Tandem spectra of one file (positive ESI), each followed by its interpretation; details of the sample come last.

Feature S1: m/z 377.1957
377.1954 | 100 <precursor>
359.1831 | 63
299.1642 | 44 <C19H23O3+ (C2H6O3 lost)>
313.1798 | 39 <C20H25O3+ (CH2O2 + H2O lost)>
119.0860 | 36 <C9H11+>
133.1009 | 36 <C10H13+>
107.0860 | 35 <C8H11+>
145.1009 | 35
345.1700 | 35 <C20H25O5+ (CH4O lost)>
157.1010 | 34 <C12H13+>
239.1431 | 34 <C17H19O+ (C4H10O5 lost)>
341.1748 | 31 <C21H25O4+ (2 H2O lost)>
243.1377 | 30 <C16H19O2+ (C5H10O4 lost)>
93.0705 | 30 <C7H9+>
Best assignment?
Ion C21H29O6+, likely [M+H]+ of C21H28O6; structure open. Confidence 0.85. tR 513 s.

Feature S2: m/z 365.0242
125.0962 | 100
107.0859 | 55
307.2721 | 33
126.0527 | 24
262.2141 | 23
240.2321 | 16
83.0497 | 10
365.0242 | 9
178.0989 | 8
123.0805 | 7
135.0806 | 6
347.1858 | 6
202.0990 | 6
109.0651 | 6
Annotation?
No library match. No confident formula. By mass alone: 135.0806 C9H11O+, 125.0962 C8H13O+, 123.0805 C8H11O+, 109.0651 C7H9O+, 107.0859 C8H11+, 83.0497 C5H7O+. tR 514 s.

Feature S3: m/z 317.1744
317.1749 | 100 <precursor>
299.1648 | 40 <C19H23O3+ (H2O lost)>
271.1698 | 38 <C18H23O2+ (CH2O2 lost)>
299.2009 | 24
119.0857 | 24 <C9H11+ (C10H14O4 lost)>
157.1011 | 22 <C12H13+ (C7H12O4 lost)>
299.1288 | 22
211.1478 | 21 <C16H19+ (C3H6O4 lost)>
243.1379 | 21 <C16H19O2+ (C3H6O2 lost)>
171.1171 | 20 <C13H15+ (C6H10O4 lost)>
197.1329 | 20 <C15H17+ (C4H8O4 lost)>
253.1590 | 20 <C18H21O+ (CH2O2 + H2O lost)>
173.0961 | 19
183.1168 | 19 <C14H15+ (C5H10O4 lost)>
Which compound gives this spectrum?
Ion C19H25O4+, likely [M+H]+ of C19H24O4; structure open. Confidence 0.74. tR 514 s.

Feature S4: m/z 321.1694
321.1696 | 100 <precursor>
303.1592 | 70 <C18H23O4+ (H2O lost)>
107.0859 | 63 <C8H11+>
243.1377 | 52
303.1954 | 51
215.1430 | 48 <C15H19O+ (C3H6O4 lost)>
261.1481 | 40
275.1642 | 39 <C17H23O3+ (CH2O2 lost)>
159.1169 | 38 <C12H15+ (C6H10O5 lost)>
257.1529 | 37
145.1015 | 36
121.1015 | 35 <C9H13+>
173.1324 | 34 <C13H17+ (C5H8O5 lost)>
109.0651 | 33 <C7H9O+>
What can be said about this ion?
Ion C18H25O5+, likely [M+H]+ of C18H24O5; structure open. Confidence 0.90. tR 514 s.

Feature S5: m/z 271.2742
240.2322 | 100 <C15H30NO+ (CH5N lost)>
271.2743 | 30 <precursor>
254.2479 | 13 <C16H32NO+ (NH3 lost)>
95.0861 | 3
253.1232 | 2
Annotation?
Tentatively N-[3-(methylamino)propyl]dodecanamide, CCCCCCCCCCCC(=O)NCCCNC or a related isomer (C16H34N2O, [M+H]+). Confidence 0.66. tR 516 s.
Possible structures for C16H34N2O [M+H]+ (probability): N-[3-(methylamino)propyl]dodecanamide, CCCCCCCCCCCC(=O)NCCCNC, p=0.66; other, p=0.34

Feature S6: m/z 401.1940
401.1951 | 100 <precursor>
383.2246 | 15
157.1015 | 11 <C12H13+>
109.0653 | 10 <C7H9O+>
121.1015 | 10 <C9H13+>
119.0860 | 9 <C9H11+>
171.1173 | 9 <C13H15+>
365.2118 | 9
161.0963 | 9 <C11H13O+>
135.0805 | 8 <C9H11O+>
183.1174 | 8 <C14H15+>
355.1909 | 8 <C22H27O4+ (CH2O2 lost)>
173.0966 | 8
95.0498 | 8 <C6H7O+>
Identity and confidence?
Ion C23H29O6+, likely [M+H]+ of C23H28O6; structure open. A better scan would help confirm this. Confidence 0.70. tR 517 s.
Possible structures for C23H28O6 [M+H]+ (probability): CC12CCC(=O)C=C1CC(C(=O)O)C1C3CCC4(CCC(=O)O4)C3(C)CC3OC312, p=0.26; CC12CC3OC34C(C3CC5(CC(=O)CCC54C)OC3=O)C1CCC21CCC(=O)O1, p=0.05; CC12CCC(=O)C=C1CC(C(=O)O)C1C2C(=O)CC2(C)C1CCC21CCC(=O)O1, p=0.04; CC12CCC(=O)C=C1C(O)C1C(=O)OC23CCC2(C)C(CCC24CCC(=O)O4)C13, p=0.03; other, p=0.62

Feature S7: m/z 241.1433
185.0808 | 100 <C9H13O4+ (C4H8 lost)>
139.0754 | 73 <C8H11O2+ (C5H10O2 lost)>
241.1438 | 48 <precursor>
223.1323 | 45
97.0653 | 25 <C6H9O+ (C7H12O3 lost)>
171.0654 | 21 <C8H11O4+ (C5H10 lost)>
155.0704 | 19 <C8H11O3+ (C5H10O lost)>
183.1019 | 18 <C10H15O3+ (C3H6O lost)>
121.1013 | 16 <C9H13+ (C4H8O4 lost)>
163.1122 | 15 <C11H15O+ (C2H6O3 lost)>
181.1218 | 13
93.0705 | 12 <C7H9+ (C6H12O4 lost)>
135.1168 | 12 <C10H15+ (C3H6O4 lost)>
121.0650 | 11 <C8H9O+ (C5H12O3 lost)>
Which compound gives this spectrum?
Ion C13H21O4+, likely [M+H]+ of C13H20O4; structure open. Confidence 0.90. tR 517 s.

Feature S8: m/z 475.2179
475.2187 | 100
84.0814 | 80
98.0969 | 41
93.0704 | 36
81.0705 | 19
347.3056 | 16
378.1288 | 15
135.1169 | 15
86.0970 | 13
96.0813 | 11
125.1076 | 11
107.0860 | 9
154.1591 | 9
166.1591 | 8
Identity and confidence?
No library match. No confident formula. By mass alone: 166.1591 C11H20N+, 154.1591 C10H20N+, 135.1169 C10H15+, 125.1076 C7H13N2+, 107.0860 C8H11+, 98.0969 C6H12N+, 96.0813 C6H10N+, 93.0704 C7H9+, 86.0970 C5H12N+, 84.0814 C5H10N+, 81.0705 C6H9+. Possible markers: 86.0970 (leucine or isoleucine immonium), 84.0814 (lysine or pipecolate immonium). tR 518 s.

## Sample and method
Source given for the study: environmental samples
MS platform: Q Exactive
Preparation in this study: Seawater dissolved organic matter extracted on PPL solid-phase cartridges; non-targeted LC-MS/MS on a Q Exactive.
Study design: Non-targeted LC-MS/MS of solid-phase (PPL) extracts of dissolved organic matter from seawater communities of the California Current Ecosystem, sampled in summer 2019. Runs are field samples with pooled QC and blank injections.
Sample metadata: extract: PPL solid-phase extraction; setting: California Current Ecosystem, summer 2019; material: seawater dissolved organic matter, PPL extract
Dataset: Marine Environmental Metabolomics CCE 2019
